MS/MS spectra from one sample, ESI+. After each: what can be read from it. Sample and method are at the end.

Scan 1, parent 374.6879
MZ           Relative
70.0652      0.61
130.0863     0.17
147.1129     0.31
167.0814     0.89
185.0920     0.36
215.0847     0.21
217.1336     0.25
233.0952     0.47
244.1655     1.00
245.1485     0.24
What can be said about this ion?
Low-mass fragments fit 147.1129 C6H15N2O2+, 70.0652 C4H8N+. Commonly read as 70.0652 (proline immonium), though other structures fit. RT = 188 s

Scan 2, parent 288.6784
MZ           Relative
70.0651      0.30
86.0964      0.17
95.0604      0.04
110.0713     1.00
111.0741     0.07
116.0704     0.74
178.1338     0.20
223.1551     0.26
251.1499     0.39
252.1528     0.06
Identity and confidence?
Low-mass fragments fit 86.0964 C5H12N+, 70.0651 C4H8N+. Commonly read as 86.0964 (leucine or isoleucine immonium), 70.0651 (proline immonium), though other structures fit. RT = 190 s

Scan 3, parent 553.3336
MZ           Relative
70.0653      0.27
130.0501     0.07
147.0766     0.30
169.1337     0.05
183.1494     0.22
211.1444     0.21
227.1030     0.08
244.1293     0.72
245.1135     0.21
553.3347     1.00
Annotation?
Tentatively CC(C)CC(N)C(=O)N1CCCC1C(=O)NC(C(=O)N1CCCC1C(=O)NC(CCC(N)=O)C(=O)O)C(C)C or a related isomer (C26H44N6O7, [M+H]+). RT = 183 s.
Possible structures for C26H44N6O7 [M+H]+ (probability): 0.53 CC(C)CC(N)C(=O)N1CCCC1C(=O)NC(C(=O)N1CCCC1C(=O)NC(CCC(N)=O)C(=O)O)C(C)C; 0.47 something else

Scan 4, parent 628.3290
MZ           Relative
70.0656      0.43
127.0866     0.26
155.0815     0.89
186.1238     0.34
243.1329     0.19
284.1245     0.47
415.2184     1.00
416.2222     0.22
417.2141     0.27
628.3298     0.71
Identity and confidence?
C27H46N7O10+; most likely C27H45N7O10 as [M+H]+. No structure assigned. Class: Carboxylic acids and derivatives. RT = 186 s

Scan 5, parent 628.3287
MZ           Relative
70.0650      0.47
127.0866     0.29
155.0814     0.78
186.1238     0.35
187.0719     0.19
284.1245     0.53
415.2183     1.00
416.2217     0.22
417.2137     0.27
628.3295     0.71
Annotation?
C27H46N7O10+; most likely C27H45N7O10 as [M+H]+. No structure assigned. Class: Carboxylic acids and derivatives. RT = 183 s

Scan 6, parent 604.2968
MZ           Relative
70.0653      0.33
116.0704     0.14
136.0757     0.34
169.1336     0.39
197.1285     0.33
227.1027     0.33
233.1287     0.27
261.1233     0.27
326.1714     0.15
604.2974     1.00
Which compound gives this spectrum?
Likely beta-casochemotide-1, CC(C)C(NC(=O)C1CCCN1C(=O)C(N)Cc1ccc(O)cc1)C(=O)NC(CCC(=O)O)C(=O)N1CCCC1C(=O)O or a close isomer (C29H41N5O9, [M+H]+). Class: Polypeptides. RT = 184 s.
Possible structures for C29H41N5O9 [M+H]+ (probability): 0.75 beta-casochemotide-1, CC(C)C(NC(=O)C1CCCN1C(=O)C(N)Cc1ccc(O)cc1)C(=O)NC(CCC(=O)O)C(=O)N1CCCC1C(=O)O; 0.25 something else

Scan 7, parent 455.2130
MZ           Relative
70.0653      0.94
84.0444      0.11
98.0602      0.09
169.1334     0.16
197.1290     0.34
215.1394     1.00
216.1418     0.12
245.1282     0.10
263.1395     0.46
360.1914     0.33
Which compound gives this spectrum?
C20H31N4O8+; most likely C20H30N4O8 as [M+H]+. No structure assigned. RT = 184 s.
Possible structures for C20H30N4O8 [M+H]+ (probability): 0.15 CC(C)C(NC(=O)C1CCCN1C(=O)C(CCC(=O)O)NC(=O)C1CCC(=O)N1)C(=O)O (in silico); 0.85 something else

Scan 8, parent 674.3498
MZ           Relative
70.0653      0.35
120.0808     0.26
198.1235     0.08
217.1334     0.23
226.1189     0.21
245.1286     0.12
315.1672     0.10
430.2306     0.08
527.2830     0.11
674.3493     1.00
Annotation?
Likely CC(C)C(NC(=O)C(CO)NC(=O)C(CCC(N)=O)NC(=O)C1CCCN1C(=O)C1CCCN1C(=O)C(N)Cc1ccccc1)C(=O)O or a close isomer (C32H47N7O9, [M+H]+). Class: Polypeptides. RT = 188 s.
Possible structures for C32H47N7O9 [M+H]+ (probability): 0.76 CC(C)C(NC(=O)C(CO)NC(=O)C(CCC(N)=O)NC(=O)C1CCCN1C(=O)C1CCCN1C(=O)C(N)Cc1ccccc1)C(=O)O; 0.24 something else

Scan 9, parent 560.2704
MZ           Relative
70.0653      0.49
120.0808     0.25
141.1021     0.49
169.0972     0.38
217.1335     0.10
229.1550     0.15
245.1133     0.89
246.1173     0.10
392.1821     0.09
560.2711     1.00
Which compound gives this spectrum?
Likely CC(N)C(=O)N1CCCC1C(=O)NC(Cc1ccccc1)C(=O)N1CCCC1C(=O)NC(CCC(=O)O)C(=O)O or a close isomer (C27H37N5O8, [M+H]+). RT = 184 s.
Possible structures for C27H37N5O8 [M+H]+ (probability): 0.76 CC(N)C(=O)N1CCCC1C(=O)NC(Cc1ccccc1)C(=O)N1CCCC1C(=O)NC(CCC(=O)O)C(=O)O; 0.24 something else

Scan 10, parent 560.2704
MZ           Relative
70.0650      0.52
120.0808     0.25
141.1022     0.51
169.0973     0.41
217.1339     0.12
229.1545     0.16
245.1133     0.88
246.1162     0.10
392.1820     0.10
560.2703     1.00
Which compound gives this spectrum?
Likely CC(N)C(=O)N1CCCC1C(=O)NC(Cc1ccccc1)C(=O)N1CCCC1C(=O)NC(CCC(=O)O)C(=O)O or a close isomer (C27H37N5O8, [M+H]+). RT = 182 s.
Possible structures for C27H37N5O8 [M+H]+ (probability): 0.76 CC(N)C(=O)N1CCCC1C(=O)NC(Cc1ccccc1)C(=O)N1CCCC1C(=O)NC(CCC(=O)O)C(=O)O; 0.24 something else

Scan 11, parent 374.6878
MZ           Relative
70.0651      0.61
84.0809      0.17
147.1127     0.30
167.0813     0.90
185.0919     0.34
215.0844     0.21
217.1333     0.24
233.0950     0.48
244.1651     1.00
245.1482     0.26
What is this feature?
Low-mass fragments fit 147.1127 C6H15N2O2+, 84.0809 C5H10N+, 70.0651 C4H8N+. Commonly read as 84.0809 (lysine or pipecolate immonium), 70.0651 (proline immonium), though other structures fit. RT = 186 s

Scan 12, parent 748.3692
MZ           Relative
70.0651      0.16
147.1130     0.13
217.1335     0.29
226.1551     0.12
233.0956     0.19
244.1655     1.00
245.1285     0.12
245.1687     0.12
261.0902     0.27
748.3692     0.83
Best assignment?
Likely CSCCC(NC(=O)C(N)CCC(=O)O)C(=O)N1CCCC1C(=O)NC(Cc1ccccc1)C(=O)N1CCCC1C(=O)NC(CCCCN)C(=O)O or a close isomer (C35H53N7O9S, [M+H]+). Class: Polypeptides. RT = 184 s.
Possible structures for C35H53N7O9S [M+H]+ (probability): 0.77 CSCCC(NC(=O)C(N)CCC(=O)O)C(=O)N1CCCC1C(=O)NC(Cc1ccccc1)C(=O)N1CCCC1C(=O)NC(CCCCN)C(=O)O; 0.23 something else

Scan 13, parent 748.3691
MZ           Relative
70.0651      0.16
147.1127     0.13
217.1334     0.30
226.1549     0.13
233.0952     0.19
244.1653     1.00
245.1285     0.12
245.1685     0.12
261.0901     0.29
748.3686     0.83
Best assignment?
Likely CSCCC(NC(=O)C(N)CCC(=O)O)C(=O)N1CCCC1C(=O)NC(Cc1ccccc1)C(=O)N1CCCC1C(=O)NC(CCCCN)C(=O)O or a close isomer (C35H53N7O9S, [M+H]+). Class: Polypeptides. RT = 182 s.
Possible structures for C35H53N7O9S [M+H]+ (probability): 0.77 CSCCC(NC(=O)C(N)CCC(=O)O)C(=O)N1CCCC1C(=O)NC(Cc1ccccc1)C(=O)N1CCCC1C(=O)NC(CCCCN)C(=O)O; 0.23 something else

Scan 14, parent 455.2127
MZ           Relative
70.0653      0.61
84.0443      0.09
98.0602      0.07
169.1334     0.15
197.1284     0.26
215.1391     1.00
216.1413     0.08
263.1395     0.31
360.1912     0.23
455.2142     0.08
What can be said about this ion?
C20H31N4O8+; most likely C20H30N4O8 as [M+H]+. No structure assigned. RT = 183 s.
Possible structures for C20H30N4O8 [M+H]+ (probability): 0.15 CC(C)C(NC(=O)C1CCCN1C(=O)C(CCC(=O)O)NC(=O)C1CCC(=O)N1)C(=O)O (in silico); 0.85 something else

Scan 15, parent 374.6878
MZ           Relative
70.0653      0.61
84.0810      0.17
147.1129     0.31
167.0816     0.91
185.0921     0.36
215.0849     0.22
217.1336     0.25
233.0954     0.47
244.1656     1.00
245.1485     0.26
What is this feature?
Low-mass fragments fit 147.1129 C6H15N2O2+, 84.0810 C5H10N+, 70.0653 C4H8N+. Commonly read as 84.0810 (lysine or pipecolate immonium), 70.0653 (proline immonium), though other structures fit. RT = 189 s

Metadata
Organism or sample type: Burkholderia
Instrument: impact
Preparation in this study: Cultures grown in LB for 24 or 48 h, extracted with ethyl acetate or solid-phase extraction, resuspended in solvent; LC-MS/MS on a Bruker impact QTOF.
Treatment: untreated control
Medium: LB
Title: Burkholderia trimethoprim LB
